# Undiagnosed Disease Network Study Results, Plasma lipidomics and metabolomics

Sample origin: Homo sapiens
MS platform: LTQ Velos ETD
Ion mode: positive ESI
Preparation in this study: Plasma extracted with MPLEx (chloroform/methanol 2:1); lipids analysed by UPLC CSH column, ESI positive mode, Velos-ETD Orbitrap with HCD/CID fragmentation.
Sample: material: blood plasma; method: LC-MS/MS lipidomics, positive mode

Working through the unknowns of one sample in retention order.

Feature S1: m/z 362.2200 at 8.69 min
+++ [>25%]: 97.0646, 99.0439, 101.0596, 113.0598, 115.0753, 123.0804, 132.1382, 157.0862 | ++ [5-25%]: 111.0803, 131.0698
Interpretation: Small ions: 157.0862 C8H13O3+, 132.1382 C7H18NO+, 113.0598 C6H9O2+. No confident formula. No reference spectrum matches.

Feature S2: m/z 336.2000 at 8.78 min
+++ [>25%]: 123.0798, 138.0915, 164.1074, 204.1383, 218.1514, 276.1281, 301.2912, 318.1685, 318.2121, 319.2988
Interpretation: Small ions: 164.1074 C10H14NO+, 138.0915 C8H12NO+. No confident formula. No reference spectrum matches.

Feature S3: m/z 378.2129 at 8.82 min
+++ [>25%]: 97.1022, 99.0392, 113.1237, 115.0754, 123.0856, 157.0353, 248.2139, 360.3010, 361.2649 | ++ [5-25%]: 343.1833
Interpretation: No confident formula. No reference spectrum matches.

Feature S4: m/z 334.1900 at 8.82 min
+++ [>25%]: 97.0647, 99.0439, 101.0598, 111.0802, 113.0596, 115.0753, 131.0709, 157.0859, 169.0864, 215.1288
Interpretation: Small ions: 131.0709 C6H11O3+, 101.0598 C5H9O2+. No confident formula. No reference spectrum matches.

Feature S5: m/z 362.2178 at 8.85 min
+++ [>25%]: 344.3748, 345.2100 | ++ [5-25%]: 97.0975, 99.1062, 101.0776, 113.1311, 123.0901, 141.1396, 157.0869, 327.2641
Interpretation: Ion formula C17H32NO7+; adduct and structure open. A better scan would help confirm this.

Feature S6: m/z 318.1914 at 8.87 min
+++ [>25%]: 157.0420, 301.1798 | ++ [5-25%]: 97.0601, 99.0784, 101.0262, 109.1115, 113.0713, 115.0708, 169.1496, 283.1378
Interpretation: Ion formula C15H28NO6+; adduct and structure open. A better scan would help confirm this. Some main peaks are unassigned, so the spectrum may be mixed.

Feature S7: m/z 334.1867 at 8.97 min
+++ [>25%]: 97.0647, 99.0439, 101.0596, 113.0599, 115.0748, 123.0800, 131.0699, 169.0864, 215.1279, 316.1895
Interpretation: Tentative composition C15H28NO7+. This spectrum alone may not be enough to confirm it.
Peaks:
  m/z 215.1279 C11H19O4+
  m/z 169.0864 C9H13O3+
  m/z 131.0699 C6H11O3+
  m/z 123.0800 C8H11O+
  m/z 115.0748 C6H11O2+
  m/z 113.0599 C6H9O2+
  m/z 101.0596 C5H9O2+
  m/z 99.0439 C5H7O2+
  m/z 97.0647 C6H9O+

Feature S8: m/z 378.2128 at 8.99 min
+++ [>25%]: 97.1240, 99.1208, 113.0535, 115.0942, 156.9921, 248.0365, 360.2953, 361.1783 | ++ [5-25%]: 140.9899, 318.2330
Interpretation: No confident formula. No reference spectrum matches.

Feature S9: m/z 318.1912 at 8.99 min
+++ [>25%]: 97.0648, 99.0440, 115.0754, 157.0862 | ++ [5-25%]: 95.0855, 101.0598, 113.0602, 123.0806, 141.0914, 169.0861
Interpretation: Likely formula C15H24O6 ([M+NH4]+, ion C15H28NO6+).
Peaks:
  m/z 169.0861 C9H13O3+
  m/z 157.0862 C8H13O3+
  m/z 141.0914 C8H13O2+
  m/z 123.0806 C8H11O+
  m/z 115.0754 C6H11O2+
  m/z 113.0602 C6H9O2+
  m/z 101.0598 C5H9O2+
  m/z 99.0440 C5H7O2+
  m/z 97.0648 C6H9O+
  m/z 95.0855 C7H11+
Ranked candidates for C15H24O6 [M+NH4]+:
  CC=COC1C(C2COC(C)(C)O2)OC2OC(C)(C)OC21: 11%
  something else: 89%

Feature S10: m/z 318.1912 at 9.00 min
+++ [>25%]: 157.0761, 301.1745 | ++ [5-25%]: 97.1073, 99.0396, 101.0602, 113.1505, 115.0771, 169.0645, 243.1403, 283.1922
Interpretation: Ion formula C15H28NO6+; adduct and structure open. A better scan would help confirm this. Some main peaks are unassigned, so the spectrum may be mixed.

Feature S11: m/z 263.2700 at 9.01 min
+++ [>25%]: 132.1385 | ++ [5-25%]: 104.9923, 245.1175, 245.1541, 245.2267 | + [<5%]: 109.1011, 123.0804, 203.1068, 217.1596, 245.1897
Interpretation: Tentative composition C14H35N2O2+.
Peaks:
  m/z 132.1385 C7H18NO+

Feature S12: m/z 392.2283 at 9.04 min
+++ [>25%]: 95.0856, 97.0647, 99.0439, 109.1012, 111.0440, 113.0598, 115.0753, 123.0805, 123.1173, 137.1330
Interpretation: Ranked ion formulas (unconfirmed): C18H34NO8+, score 0.73; C19H38NO3S2+, score 0.11. If right, neutral C18H30O8, [M+NH4]+. Assuming C18H34NO8+: fragments: 137.1330 C10H17+, 123.1173 C9H15+, 123.0805 C8H11O+, 115.0753 C6H11O2+, 113.0598 C6H9O2+, 111.0440 C6H7O2+, 109.1012 C8H13+, 99.0439 C5H7O2+, 97.0647 C6H9O+, 95.0856 C7H11+. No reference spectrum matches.

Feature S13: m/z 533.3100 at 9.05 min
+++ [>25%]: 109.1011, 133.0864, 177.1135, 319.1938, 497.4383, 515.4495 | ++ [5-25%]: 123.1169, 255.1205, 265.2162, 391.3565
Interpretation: Tentative composition C30H45O8+. A better scan would help confirm this.

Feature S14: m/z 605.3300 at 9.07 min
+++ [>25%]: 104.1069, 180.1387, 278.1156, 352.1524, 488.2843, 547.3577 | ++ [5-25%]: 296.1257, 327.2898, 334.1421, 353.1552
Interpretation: Small ions: 104.1069 C5H14NO+. Often a marker: 104.1069 (choline); isomers are possible. No confident formula. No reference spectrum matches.

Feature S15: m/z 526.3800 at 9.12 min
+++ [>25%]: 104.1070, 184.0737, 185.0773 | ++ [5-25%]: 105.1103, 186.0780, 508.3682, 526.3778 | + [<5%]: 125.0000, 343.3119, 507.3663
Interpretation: Tentative composition C26H55NO7P+. Likely class: Glycerophospholipids. What was isolated is the M+2 isotope of that ion.

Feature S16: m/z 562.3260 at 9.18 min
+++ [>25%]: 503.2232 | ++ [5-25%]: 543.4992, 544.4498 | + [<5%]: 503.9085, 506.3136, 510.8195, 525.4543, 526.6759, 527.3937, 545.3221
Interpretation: Ion formula C26H54KNO7P+; adduct and structure open. A better scan would help confirm this. Some main peaks are unassigned, so the spectrum may be mixed.

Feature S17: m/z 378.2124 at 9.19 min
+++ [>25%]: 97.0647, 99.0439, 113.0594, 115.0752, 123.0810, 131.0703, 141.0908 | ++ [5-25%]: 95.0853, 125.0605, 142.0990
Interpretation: Tentative composition C17H32NO8+. This spectrum alone may not be enough to confirm it.
Peaks:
  m/z 141.0908 C8H13O2+
  m/z 131.0703 C6H11O3+
  m/z 125.0605 C7H9O2+
  m/z 123.0810 C8H11O+
  m/z 115.0752 C6H11O2+
  m/z 113.0594 C6H9O2+
  m/z 99.0439 C5H7O2+
  m/z 97.0647 C6H9O+
  m/z 95.0853 C7H11+

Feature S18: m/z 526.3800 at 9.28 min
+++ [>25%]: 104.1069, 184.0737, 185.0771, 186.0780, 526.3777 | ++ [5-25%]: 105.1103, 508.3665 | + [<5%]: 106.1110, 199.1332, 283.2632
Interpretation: Tentative composition C26H55NO7P+. What was isolated is the M+2 isotope of that ion.

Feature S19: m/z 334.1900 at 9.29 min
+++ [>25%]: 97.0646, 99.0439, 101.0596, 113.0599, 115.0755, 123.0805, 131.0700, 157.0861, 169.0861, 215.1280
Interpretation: Small ions: 157.0861 C8H13O3+, 115.0755 C6H11O2+, 113.0599 C6H9O2+. No confident formula. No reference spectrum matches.

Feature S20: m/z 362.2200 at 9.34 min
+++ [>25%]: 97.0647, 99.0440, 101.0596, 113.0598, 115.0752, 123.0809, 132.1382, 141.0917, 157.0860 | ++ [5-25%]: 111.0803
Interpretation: Small ions: 141.0917 C8H13O2+, 132.1382 C7H18NO+, 123.0809 C8H11O+, 113.0598 C6H9O2+. No confident formula. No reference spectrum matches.

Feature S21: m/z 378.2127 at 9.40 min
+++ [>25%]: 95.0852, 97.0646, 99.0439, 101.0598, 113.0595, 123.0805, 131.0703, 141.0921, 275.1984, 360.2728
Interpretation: Tentative composition C17H32NO8+. This spectrum alone may not be enough to confirm it.
Peaks:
  m/z 141.0921 C8H13O2+
  m/z 131.0703 C6H11O3+
  m/z 123.0805 C8H11O+
  m/z 113.0595 C6H9O2+
  m/z 101.0598 C5H9O2+
  m/z 99.0439 C5H7O2+
  m/z 97.0646 C6H9O+
  m/z 95.0852 C7H11+

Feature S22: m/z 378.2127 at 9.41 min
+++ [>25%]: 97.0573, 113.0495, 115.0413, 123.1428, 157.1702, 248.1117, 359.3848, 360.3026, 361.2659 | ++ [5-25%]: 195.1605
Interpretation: Small ions: 157.1702 C9H21N2+. No confident formula. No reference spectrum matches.

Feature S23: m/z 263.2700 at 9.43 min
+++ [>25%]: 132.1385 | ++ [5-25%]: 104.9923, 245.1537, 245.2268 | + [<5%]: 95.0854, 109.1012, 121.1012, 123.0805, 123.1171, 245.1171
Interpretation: Tentative composition C14H35N2O2+.
Peaks:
  m/z 132.1385 C7H18NO+
  m/z 109.1012 C8H13+

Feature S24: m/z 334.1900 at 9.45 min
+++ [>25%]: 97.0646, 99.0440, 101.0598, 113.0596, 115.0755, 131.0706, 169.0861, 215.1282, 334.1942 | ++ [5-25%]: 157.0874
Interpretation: Small ions: 131.0706 C6H11O3+, 115.0755 C6H11O2+, 101.0598 C5H9O2+. No confident formula. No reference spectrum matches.

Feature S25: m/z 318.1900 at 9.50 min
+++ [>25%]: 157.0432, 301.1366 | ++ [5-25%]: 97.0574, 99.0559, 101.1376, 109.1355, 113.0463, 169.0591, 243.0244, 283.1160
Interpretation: Ion formula C15H28NO6+; adduct and structure open. A better scan would help confirm this. Some main peaks are unassigned, so the spectrum may be mixed.

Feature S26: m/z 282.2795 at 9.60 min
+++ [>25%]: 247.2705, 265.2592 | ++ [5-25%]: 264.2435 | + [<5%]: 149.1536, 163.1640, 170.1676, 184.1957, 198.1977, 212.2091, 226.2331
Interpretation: Ion formula C18H36NO+; adduct and structure open. A better scan would help confirm this. Some main peaks are unassigned, so the spectrum may be mixed.

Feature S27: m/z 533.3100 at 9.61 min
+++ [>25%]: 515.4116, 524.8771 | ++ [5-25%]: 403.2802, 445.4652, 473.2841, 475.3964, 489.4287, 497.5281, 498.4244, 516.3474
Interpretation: Tentative composition C30H45O8+. A better scan would help confirm this.

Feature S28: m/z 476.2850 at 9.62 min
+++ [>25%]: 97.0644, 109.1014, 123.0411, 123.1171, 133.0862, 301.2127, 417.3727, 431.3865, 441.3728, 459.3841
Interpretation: Small ions: 133.0862 C6H13O3+, 123.1171 C9H15+, 109.1014 C8H13+. Often a marker: 133.0862 (polyethylene glycol unit); isomers are possible. No confident formula. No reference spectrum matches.

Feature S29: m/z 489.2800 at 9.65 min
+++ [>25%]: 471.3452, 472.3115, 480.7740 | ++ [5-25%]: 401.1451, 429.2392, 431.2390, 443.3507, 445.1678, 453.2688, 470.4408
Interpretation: Tentative composition C26H42NaO7+. A better scan would help confirm this.

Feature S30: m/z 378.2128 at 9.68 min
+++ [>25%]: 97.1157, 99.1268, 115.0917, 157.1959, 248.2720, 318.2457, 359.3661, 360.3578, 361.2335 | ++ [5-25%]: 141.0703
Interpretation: Tentative composition C17H32NO8+. A better scan would help confirm this.
